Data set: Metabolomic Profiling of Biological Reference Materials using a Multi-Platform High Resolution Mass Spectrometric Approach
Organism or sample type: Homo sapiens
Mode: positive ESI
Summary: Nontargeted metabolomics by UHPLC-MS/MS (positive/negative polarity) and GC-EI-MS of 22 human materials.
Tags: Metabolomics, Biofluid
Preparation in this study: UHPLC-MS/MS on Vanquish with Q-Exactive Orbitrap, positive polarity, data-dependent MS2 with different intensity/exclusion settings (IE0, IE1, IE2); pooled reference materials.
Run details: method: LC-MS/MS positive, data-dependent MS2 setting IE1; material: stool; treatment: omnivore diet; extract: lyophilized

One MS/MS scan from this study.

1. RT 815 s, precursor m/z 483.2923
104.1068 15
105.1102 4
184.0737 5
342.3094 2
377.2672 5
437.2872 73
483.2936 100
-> Ion formula probably C24H44NaO8+. This ion alone may not settle the call.
Fragment ions: 437.2872 = C23H42NaO6+ (loss of CH2O2) | 483.2936 = C24H44NaO8+ precursor
